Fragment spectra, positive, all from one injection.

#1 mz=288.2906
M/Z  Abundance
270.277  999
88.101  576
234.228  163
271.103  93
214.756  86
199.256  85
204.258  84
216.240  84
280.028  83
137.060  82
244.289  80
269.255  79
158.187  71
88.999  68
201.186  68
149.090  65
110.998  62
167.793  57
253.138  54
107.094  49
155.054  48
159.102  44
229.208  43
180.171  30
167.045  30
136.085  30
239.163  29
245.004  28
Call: Best ion formula, uncertain: C17H38NO2+. tR 462 s.

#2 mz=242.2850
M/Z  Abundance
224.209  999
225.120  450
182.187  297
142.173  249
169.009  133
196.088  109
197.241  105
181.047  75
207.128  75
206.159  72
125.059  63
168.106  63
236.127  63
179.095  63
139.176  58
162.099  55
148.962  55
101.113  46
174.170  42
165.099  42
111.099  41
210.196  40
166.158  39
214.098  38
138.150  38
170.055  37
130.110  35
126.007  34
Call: Best ion formula, uncertain: C16H36N+. Much of the strong signal is not assigned to this ion. tR 468 s.

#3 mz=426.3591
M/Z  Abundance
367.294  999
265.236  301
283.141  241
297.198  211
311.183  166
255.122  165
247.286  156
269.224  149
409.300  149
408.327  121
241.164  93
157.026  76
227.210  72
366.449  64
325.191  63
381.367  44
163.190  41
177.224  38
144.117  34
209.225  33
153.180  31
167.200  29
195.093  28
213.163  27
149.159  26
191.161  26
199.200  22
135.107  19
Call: Best ion formula, uncertain: C25H48NO4+. This scan alone may not settle the call. Much of the strong signal is not assigned to this ion. tR 456 s.

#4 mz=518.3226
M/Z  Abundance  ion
459.250  999  C21H41NaO7P+ loss of C3H9N
104.107  507  C5H14NO+
518.323  110  C24H50NNaO7P+ (precursor)
146.982  67  C2H5NaO4P+
313.275  40  C19H37O3+
415.223  11
Call: Likely the lipid LPC 16:0 (C24H50NO7P, [M+Na]+). Confidence 0.73. tR 463 s.

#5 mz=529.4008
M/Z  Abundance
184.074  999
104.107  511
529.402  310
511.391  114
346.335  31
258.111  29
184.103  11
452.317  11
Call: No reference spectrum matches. Tentative formulas, best first: C32H53N2O4+ 0.90. The first would be C32H52N2O4 as [M+H]+. Assuming C32H53N2O4+: peaks explained: 511.391 C32H51N2O3+, 104.107 C5H14NO+. Precursor loses H2O to 511.391. tR 469 s.

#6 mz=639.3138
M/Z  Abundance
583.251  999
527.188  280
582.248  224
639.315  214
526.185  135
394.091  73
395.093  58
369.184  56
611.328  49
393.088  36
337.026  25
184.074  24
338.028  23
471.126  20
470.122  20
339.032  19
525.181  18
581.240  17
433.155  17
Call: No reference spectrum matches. Tentative formulas, best first: C31H47N2O12+ 0.12. Precursor loses C4H8 to 583.251. tR 481 s.

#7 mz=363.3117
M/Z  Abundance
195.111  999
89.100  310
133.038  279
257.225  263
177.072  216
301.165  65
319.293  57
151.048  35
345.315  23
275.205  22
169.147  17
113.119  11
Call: Composition C20H43O5+; not identified further. This scan alone may not settle the call. Much of the strong signal is not assigned to this ion. tR 470 s.

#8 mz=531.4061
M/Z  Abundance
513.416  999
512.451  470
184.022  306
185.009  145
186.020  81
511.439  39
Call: Best ion formula, uncertain: C33H55O5+. This scan alone may not settle the call. Much of the strong signal is not assigned to this ion. tR 471 s.

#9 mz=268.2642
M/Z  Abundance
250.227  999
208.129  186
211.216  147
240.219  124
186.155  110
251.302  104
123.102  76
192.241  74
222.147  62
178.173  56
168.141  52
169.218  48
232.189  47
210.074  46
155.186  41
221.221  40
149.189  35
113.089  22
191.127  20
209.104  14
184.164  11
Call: Best ion formula, uncertain: C17H34NO+. This scan alone may not settle the call. tR 455 s.

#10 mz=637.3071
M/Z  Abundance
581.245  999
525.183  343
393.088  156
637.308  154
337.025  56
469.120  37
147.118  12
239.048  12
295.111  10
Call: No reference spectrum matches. Tentative formulas, best first: C29H49O15+ 0.54; C27H50NaO15+ 0.39. Assuming C29H49O15+: main product ions: 581.245 C25H41O15+, 525.183 C21H33O15+, 393.088 C11H21O15+, 337.025 C7H13O15+. Precursor loses C4H8 to 581.245. tR 478 s.

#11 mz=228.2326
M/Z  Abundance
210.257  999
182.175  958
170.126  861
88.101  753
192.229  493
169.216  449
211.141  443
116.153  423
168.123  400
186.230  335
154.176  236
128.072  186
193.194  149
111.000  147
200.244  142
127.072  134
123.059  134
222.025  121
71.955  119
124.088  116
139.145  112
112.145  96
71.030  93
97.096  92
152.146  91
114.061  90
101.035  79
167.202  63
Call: Best ion formula, uncertain: C14H30NO+. This scan alone may not settle the call. Much of the strong signal is not assigned to this ion. tR 464 s.

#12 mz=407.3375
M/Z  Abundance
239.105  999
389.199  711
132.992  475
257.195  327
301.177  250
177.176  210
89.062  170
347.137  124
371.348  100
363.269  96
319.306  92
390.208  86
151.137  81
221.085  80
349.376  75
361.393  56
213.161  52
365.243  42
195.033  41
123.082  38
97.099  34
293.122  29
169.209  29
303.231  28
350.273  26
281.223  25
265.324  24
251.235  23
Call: Composition C22H47O6+; not identified further. This scan alone may not settle the call. Much of the strong signal is not assigned to this ion. tR 464 s.

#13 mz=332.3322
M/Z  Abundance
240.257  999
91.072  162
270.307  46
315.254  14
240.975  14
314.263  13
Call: Best ion formula, uncertain: C23H42N+. Much of the strong signal is not assigned to this ion. tR 460 s.

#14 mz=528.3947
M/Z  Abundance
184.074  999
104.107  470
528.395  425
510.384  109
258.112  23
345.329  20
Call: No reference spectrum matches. Formula: undetermined. Precursor loses H2O to 510.384. Small ions: 104.107 C5H14NO+. Possible markers: 104.107 (choline). tR 471 s.

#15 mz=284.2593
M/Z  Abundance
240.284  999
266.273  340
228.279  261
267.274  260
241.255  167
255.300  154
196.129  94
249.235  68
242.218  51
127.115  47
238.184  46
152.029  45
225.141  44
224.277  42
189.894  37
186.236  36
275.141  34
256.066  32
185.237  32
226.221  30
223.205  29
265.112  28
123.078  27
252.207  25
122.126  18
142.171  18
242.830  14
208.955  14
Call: Best ion formula, uncertain: C17H34NO2+. Much of the strong signal is not assigned to this ion. tR 457 s.

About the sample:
Organism: Homo sapiens
Acquired on: LTQ Orbitrap Velos
Material: cells
Time: 24 h
Treatment: SARS-CoV-2 infection (USA-WA1/2020)
Strain: HEK293T-ACE2
Study: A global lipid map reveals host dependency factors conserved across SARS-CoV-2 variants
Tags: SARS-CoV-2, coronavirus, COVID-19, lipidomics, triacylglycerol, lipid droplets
